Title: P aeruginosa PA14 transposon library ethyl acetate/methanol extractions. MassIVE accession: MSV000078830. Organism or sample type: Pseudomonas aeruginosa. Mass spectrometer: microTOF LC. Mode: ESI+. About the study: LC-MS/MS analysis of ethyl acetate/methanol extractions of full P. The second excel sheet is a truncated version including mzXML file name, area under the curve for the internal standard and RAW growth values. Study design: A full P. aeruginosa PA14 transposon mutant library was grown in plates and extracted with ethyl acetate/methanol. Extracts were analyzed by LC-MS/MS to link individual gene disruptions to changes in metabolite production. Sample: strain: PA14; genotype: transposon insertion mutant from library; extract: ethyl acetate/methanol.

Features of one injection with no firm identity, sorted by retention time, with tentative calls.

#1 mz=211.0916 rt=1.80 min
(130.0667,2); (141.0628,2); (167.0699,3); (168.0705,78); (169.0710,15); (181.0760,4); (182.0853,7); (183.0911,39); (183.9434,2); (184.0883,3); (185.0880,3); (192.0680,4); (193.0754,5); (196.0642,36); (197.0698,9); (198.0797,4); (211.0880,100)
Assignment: Best ion formula, uncertain: C10H15N2OS+. This ion alone may not settle the call.

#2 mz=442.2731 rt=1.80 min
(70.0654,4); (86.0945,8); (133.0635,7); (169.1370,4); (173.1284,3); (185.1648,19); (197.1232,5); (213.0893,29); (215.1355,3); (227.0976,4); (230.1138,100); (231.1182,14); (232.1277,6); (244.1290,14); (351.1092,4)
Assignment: Likely formula C20H35N5O6 ([M+H]+, ion C20H36N5O6+).
Possible structures for C20H35N5O6 [M+H]+ (probability): CCC(C)C(N)C(=O)NC(C(=O)N1CCCC1C(=O)NC(CC(N)=O)C(=O)O)C(C)C (in silico): 6% | CC(C)CC(N)C(=O)NC(C(=O)N1CCCC1C(=O)NC(CC(N)=O)C(=O)O)C(C)C (in silico): 4% | none of these: 90%
Fragment ions: 185.1648: C10H21N2O+ | 197.1232: C5H17N4O4+ | 230.1138: C9H16N3O4+ | 232.1277: C9H18N3O4+ | 244.1290: C10H18N3O4+

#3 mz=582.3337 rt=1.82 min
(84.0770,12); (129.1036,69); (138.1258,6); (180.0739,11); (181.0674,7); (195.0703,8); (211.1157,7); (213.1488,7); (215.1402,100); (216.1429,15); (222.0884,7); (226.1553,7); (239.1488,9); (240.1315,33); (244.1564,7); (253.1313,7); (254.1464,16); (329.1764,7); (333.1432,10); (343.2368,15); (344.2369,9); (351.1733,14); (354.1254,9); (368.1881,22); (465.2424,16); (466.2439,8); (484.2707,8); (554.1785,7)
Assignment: Likely formula C26H43N7O8 ([M+H]+, ion C26H44N7O8+). Likely class: Polypeptides.
Possible structures for C26H43N7O8 [M+H]+ (probability): CC(C)C(NC(=O)C1CCCN1C(=O)C(CCCCN)NC(=O)C(CCC(N)=O)NC(=O)C1CCC(=O)N1)C(=O)O (in silico): 17% | none of these: 83%
Fragment ions: 129.1036: C6H13N2O+ | 138.1258: C9H16N+ | 213.1488: C12H21O3+ | 215.1402: C10H19N2O3+ | 222.0884: C10H12N3O3+ | 226.1553: C11H20N3O2+ | 254.1464: C7H20N5O5+ | 354.1254: C15H20N3O7+ | 368.1881: C11H26N7O7+ | 465.2424: C21H33N6O6+

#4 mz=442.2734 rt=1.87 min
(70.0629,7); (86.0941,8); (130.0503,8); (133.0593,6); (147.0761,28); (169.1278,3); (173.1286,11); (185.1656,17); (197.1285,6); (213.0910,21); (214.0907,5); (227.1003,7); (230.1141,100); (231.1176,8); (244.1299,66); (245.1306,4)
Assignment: Likely formula C20H35N5O6 ([M+H]+, ion C20H36N5O6+).
Possible structures for C20H35N5O6 [M+H]+ (probability): CCC(C)C(N)C(=O)NC(C(=O)N1CCCC1C(=O)NC(CC(N)=O)C(=O)O)C(C)C (in silico): 6% | CC(C)CC(N)C(=O)NC(C(=O)N1CCCC1C(=O)NC(CC(N)=O)C(=O)O)C(C)C (in silico): 4% | none of these: 90%
Fragment ions: 130.0503: C5H8NO3+ | 147.0761: C5H11N2O3+ | 173.1286: C8H17N2O2+ | 185.1656: C10H21N2O+ | 197.1285: C10H17N2O2+ | 213.0910: C14H13O2+ | 230.1141: C9H16N3O4+ | 244.1299: C10H18N3O4+

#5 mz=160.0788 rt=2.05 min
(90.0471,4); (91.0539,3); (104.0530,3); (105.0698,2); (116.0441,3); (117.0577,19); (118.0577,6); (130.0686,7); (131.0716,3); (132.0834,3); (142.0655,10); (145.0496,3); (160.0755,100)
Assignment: Likely formula C10H9NO ([M+H]+, ion C10H10NO+).
Possible structures for C10H9NO [M+H]+ (probability): 1-methyl-2-quinolinone, Cn1c(=O)ccc2ccccc21: 13% | 6-methoxyquinoline, COc1ccc2ncccc2c1: 7% | 1-Methyl-1H-indole-3-carbaldehyde, Cn1cc(C=O)c2ccccc21: 4% | none of these: 76%
Fragment ions: 91.0539: C7H7+ | 105.0698: C8H9+ | 142.0655: C10H8N+ | 160.0755: precursor

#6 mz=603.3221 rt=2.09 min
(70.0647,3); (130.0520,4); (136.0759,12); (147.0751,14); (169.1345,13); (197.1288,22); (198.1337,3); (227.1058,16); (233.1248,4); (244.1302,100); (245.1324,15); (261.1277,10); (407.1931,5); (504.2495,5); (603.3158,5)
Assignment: [M+H]+ of C29H42N6O8; probably CC(C)C(N)C(=O)N1CCCC1C(=O)NC(Cc1ccc(O)cc1)C(=O)N1CCCC1C(=O)NC(CCC(N)=O)C(=O)O or a near isomer. Likely class: Polypeptides. This scan alone may not settle the call.
Possible structures for C29H42N6O8 [M+H]+ (probability): CC(C)C(N)C(=O)N1CCCC1C(=O)NC(Cc1ccc(O)cc1)C(=O)N1CCCC1C(=O)NC(CCC(N)=O)C(=O)O: 73% | none of these: 27%
Fragment ions: 136.0759: C8H10NO+ | 169.1345: C9H17N2O+ | 197.1288: C10H17N2O2+ | 504.2495: C24H34N5O7+ | 603.3158: precursor

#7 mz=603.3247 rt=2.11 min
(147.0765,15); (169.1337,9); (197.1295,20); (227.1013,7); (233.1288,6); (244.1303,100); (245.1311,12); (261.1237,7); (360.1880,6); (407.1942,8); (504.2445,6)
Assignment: [M+H]+ of C29H42N6O8; probably CC(C)C(N)C(=O)N1CCCC1C(=O)NC(Cc1ccc(O)cc1)C(=O)N1CCCC1C(=O)NC(CCC(N)=O)C(=O)O or a near isomer. Likely class: Polypeptides.
Possible structures for C29H42N6O8 [M+H]+ (probability): CC(C)C(N)C(=O)N1CCCC1C(=O)NC(Cc1ccc(O)cc1)C(=O)N1CCCC1C(=O)NC(CCC(N)=O)C(=O)O: 78% | none of these: 22%
Fragment ions: 147.0765: C5H11N2O3+ | 169.1337: C9H17N2O+ | 197.1295: C10H17N2O2+ | 233.1288: C13H17N2O2+ | 261.1237: C14H17N2O3+ | 504.2445: C24H34N5O7+

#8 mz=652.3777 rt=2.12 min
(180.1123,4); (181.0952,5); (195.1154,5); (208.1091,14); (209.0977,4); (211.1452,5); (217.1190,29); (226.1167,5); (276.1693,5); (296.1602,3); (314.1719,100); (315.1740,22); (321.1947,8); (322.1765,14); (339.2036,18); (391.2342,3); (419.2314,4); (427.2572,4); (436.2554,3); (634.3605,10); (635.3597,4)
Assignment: Likely formula C30H49N7O9 ([M+H]+, ion C30H50N7O9+). Likely class: Polypeptides.
Possible structures for C30H49N7O9 [M+H]+ (probability): CC(C)CC(NC(=O)C1CCCN1C(=O)C(N)CCC(N)=O)C(=O)N1CCCC1C(=O)N1CCCC1C(=O)NC(C(=O)O)C(C)O (in silico): 13% | none of these: 87%
Fragment ions: 195.1154: C15H15+ | 208.1091: C10H14N3O2+ | 211.1452: C11H19N2O2+ | 634.3605: C30H48N7O8+

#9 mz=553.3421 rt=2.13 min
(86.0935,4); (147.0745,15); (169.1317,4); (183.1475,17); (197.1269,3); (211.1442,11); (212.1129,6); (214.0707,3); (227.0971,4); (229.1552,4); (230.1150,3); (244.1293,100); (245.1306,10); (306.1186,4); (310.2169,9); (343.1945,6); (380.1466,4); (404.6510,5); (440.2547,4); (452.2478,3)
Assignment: Likely formula C26H44N6O7 ([M+H]+, ion C26H45N6O7+). This scan alone may not settle the call.
Possible structures for C26H44N6O7 [M+H]+ (probability): CC(C)CC(N)C(=O)N1CCCC1C(=O)NC(C(=O)N1CCCC1C(=O)NC(CCC(N)=O)C(=O)O)C(C)C: 30% | CCC(C)C(N)C(=O)N1CCCC1C(=O)NC(C(=O)N1CCCC1C(=O)NC(CCC(N)=O)C(=O)O)C(C)C (in silico): 4% | none of these: 66%
Fragment ions: 211.1442: C11H19N2O2+ | 227.0971: C5H15N4O6+ | 229.1552: C11H21N2O3+ | 244.1293: C10H18N3O4+ | 310.2169: C21H28NO+

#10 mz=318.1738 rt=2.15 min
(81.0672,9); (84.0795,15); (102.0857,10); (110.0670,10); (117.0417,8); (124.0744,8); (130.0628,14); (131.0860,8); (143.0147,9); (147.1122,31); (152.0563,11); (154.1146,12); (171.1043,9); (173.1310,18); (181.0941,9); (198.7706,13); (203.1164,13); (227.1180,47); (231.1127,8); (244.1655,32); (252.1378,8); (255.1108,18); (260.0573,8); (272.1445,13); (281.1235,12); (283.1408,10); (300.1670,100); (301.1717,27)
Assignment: Best ion formula, uncertain: C18H24NO4+. This scan alone may not settle the call.

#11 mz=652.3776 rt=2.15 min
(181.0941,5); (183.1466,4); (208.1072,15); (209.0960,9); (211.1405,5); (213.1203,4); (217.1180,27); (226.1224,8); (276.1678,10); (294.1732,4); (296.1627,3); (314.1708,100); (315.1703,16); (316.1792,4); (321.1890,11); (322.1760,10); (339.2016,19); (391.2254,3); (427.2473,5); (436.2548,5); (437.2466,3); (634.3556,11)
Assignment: Likely formula C30H49N7O9 ([M+H]+, ion C30H50N7O9+). Likely class: Polypeptides.
Possible structures for C30H49N7O9 [M+H]+ (probability): CC(C)CC(NC(=O)C1CCCN1C(=O)C(N)CCC(N)=O)C(=O)N1CCCC1C(=O)N1CCCC1C(=O)NC(C(=O)O)C(C)O (in silico): 13% | none of these: 87%
Fragment ions: 181.0941: C4H13N4O4+ | 208.1072: C10H14N3O2+ | 209.0960: C15H13O+ | 211.1405: C6H19N4O4+ | 226.1224: C15H16NO+ | 315.1703: C18H23N2O3+ | 634.3556: C30H48N7O8+

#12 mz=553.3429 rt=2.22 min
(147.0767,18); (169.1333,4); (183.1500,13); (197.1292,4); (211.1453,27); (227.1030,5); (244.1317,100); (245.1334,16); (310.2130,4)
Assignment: Tentatively CC(C)CC(N)C(=O)N1CCCC1C(=O)NC(C(=O)N1CCCC1C(=O)NC(CCC(N)=O)C(=O)O)C(C)C or a related isomer (C26H44N6O7, [M+H]+).
Possible structures for C26H44N6O7 [M+H]+ (probability): CC(C)CC(N)C(=O)N1CCCC1C(=O)NC(C(=O)N1CCCC1C(=O)NC(CCC(N)=O)C(=O)O)C(C)C: 54% | CCC(C)C(N)C(=O)N1CCCC1C(=O)NC(C(=O)N1CCCC1C(=O)NC(CCC(N)=O)C(=O)O)C(C)C (in silico): 7% | none of these: 39%
Fragment ions: 147.0767: C5H11N2O3+ | 169.1333: C9H17N2O+ | 183.1500: C10H19N2O+ | 211.1453: C11H19N2O2+

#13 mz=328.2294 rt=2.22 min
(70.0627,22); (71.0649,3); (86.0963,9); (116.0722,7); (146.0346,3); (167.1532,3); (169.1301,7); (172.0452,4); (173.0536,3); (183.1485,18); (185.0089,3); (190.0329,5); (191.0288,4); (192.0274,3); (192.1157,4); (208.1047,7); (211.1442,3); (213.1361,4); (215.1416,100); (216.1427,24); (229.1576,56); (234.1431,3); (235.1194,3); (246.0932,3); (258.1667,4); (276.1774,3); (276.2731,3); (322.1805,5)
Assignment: Best ion formula, uncertain: C21H30NO2+. This spectrum alone may not be enough to confirm it.
Fragment ions: 86.0963: C5H12N+ | 116.0722: C5H10NO2+ | 215.1416: C15H19O+ | 229.1576: C16H21O+

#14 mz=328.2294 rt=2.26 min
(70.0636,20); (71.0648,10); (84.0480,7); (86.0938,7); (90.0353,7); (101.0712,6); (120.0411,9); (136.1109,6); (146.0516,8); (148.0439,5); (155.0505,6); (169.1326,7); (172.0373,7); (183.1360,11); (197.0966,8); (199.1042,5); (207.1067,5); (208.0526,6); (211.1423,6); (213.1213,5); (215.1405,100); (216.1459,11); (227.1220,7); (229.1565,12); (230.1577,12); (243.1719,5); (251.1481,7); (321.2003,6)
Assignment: Best ion formula, uncertain: C21H30NO2+. This spectrum alone may not be enough to confirm it.
Possible structures for C21H29NO2 [M+H]+ (probability): 1-hydroxy-3-methyl-2-[(E)-undec-2-enyl]quinolin-4-one, CCCCCCCCC=CCc1c(C)c(=O)c2ccccc2n1O: 6% | CCCCCCC=CCCCCc1cc(O)c2ccccc2[n+]1[O-] (in silico): 6% | none of these: 88%
Fragment ions: 70.0636: C4H8N+ | 90.0353: C6H4N+ | 136.1109: C9H14N+ | 155.0505: C11H7O+ | 172.0373: C10H6NO2+ | 183.1360: C11H19O2+ | 197.0966: C14H13O+ | 215.1405: C15H19O+ | 229.1565: C16H21O+ | 243.1719: C17H23O+

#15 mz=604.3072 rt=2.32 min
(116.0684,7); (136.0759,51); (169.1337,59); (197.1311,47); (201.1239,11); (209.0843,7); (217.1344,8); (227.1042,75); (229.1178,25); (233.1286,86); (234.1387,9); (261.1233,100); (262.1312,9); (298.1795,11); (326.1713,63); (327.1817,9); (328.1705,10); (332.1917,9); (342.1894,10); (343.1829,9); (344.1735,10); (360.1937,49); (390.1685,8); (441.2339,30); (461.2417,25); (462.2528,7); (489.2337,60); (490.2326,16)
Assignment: [M+H]+ of C29H41N5O9; probably beta-casochemotide-1, CC(C)C(NC(=O)C1CCCN1C(=O)C(N)Cc1ccc(O)cc1)C(=O)NC(CCC(=O)O)C(=O)N1CCCC1C(=O)O or a near isomer. Likely class: Polypeptides.
Possible structures for C29H41N5O9 [M+H]+ (probability): beta-casochemotide-1, CC(C)C(NC(=O)C1CCCN1C(=O)C(N)Cc1ccc(O)cc1)C(=O)NC(CCC(=O)O)C(=O)N1CCCC1C(=O)O: 73% | none of these: 27%
Fragment ions: 136.0759: C8H10NO+ | 169.1337: C9H17N2O+ | 197.1311: C15H17+ | 201.1239: C9H17N2O3+ | 217.1344: C13H17N2O+ | 229.1178: C10H17N2O4+ | 233.1286: C13H17N2O2+ | 261.1233: C14H17N2O3+ | 332.1917: C13H26N5O5+ | 390.1685: C19H24N3O6+ | 489.2337: C24H33N4O7+

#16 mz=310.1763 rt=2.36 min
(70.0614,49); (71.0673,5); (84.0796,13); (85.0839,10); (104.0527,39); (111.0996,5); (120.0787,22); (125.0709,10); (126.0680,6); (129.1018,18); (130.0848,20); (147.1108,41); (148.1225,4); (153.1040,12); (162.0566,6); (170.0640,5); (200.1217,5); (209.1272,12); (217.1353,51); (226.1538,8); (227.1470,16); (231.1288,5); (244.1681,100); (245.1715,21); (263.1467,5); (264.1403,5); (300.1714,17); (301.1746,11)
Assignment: Best ion formula, uncertain: C15H24N3O4+. This spectrum alone may not be enough to confirm it.
Possible structures for C15H23N3O4 [M+H]+ (probability): Pro-Pro-Pro, O=C(O)C1CCCN1C(=O)C1CCCN1C(=O)C1CCCN1: 35% | none of these: 65%
Fragment ions: 84.0796: C5H10N+ | 125.0709: C6H9N2O+ | 129.1018: C6H13N2O+ | 130.0848: C6H12NO2+ | 153.1040: C8H13N2O+ | 162.0566: C9H8NO2+ | 209.1272: C11H17N2O2+ | 217.1353: C13H17N2O+ | 226.1538: C11H20N3O2+ | 244.1681: C11H22N3O3+

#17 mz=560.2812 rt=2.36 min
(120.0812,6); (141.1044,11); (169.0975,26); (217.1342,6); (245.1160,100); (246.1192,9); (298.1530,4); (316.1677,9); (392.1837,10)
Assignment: [M+H]+ of C27H37N5O8; probably CC(N)C(=O)N1CCCC1C(=O)NC(Cc1ccccc1)C(=O)N1CCCC1C(=O)NC(CCC(=O)O)C(=O)O or a near isomer. Likely class: Polypeptides.
Possible structures for C27H37N5O8 [M+H]+ (probability): CC(N)C(=O)N1CCCC1C(=O)NC(Cc1ccccc1)C(=O)N1CCCC1C(=O)NC(CCC(=O)O)C(=O)O: 78% | none of these: 22%
Fragment ions: 120.0812: C8H10N+ | 169.0975: C8H13N2O2+ | 217.1342: C13H17N2O+

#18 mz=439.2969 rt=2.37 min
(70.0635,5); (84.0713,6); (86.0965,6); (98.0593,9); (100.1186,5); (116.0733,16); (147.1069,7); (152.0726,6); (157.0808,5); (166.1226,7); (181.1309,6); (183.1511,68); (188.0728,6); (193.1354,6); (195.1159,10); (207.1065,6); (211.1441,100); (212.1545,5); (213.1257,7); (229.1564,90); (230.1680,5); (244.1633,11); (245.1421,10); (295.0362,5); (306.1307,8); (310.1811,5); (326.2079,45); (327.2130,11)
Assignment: Likely formula C22H38N4O5 ([M+H]+, ion C22H39N4O5+). This scan alone may not settle the call.
Possible structures for C22H38N4O5 [M+H]+ (probability): CCC(C)C(N)C(=O)N1CCCC1C(=O)NC(CC(C)C)C(=O)N1CCCC1C(=O)O (in silico): 6% | CC(C)CC(N)C(=O)N1CCCC1C(=O)NC(CC(C)C)C(=O)N1CCCC1C(=O)O (in silico): 5% | CCC(C)C(NC(=O)C1CCCN1C(=O)C(N)CC(C)C)C(=O)N1CCCC1C(=O)O (in silico): 3% | none of these: 86%
Fragment ions: 70.0635: C4H8N+ | 86.0965: C5H12N+ | 98.0593: C5H8NO+ | 166.1226: C10H16NO+ | 181.1309: C5H17N4O3+ | 183.1511: C10H19N2O+ | 188.0728: C11H10NO2+ | 193.1354: C11H17N2O+ | 195.1159: C15H15+ | 207.1065: C6H15N4O4+ | 211.1441: C11H19N2O2+ | 244.1633: C11H22N3O3+ | 310.1811: C20H24NO2+

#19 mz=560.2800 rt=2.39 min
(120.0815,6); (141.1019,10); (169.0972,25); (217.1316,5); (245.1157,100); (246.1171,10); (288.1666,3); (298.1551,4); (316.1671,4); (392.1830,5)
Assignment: [M+H]+ of C27H37N5O8; probably CC(N)C(=O)N1CCCC1C(=O)NC(Cc1ccccc1)C(=O)N1CCCC1C(=O)NC(CCC(=O)O)C(=O)O or a near isomer. Likely class: Polypeptides.
Possible structures for C27H37N5O8 [M+H]+ (probability): CC(N)C(=O)N1CCCC1C(=O)NC(Cc1ccccc1)C(=O)N1CCCC1C(=O)NC(CCC(=O)O)C(=O)O: 77% | none of these: 23%
Fragment ions: 120.0815: C8H10N+ | 141.1019: C7H13N2O+ | 169.0972: C8H13N2O2+ | 298.1551: C17H20N3O2+
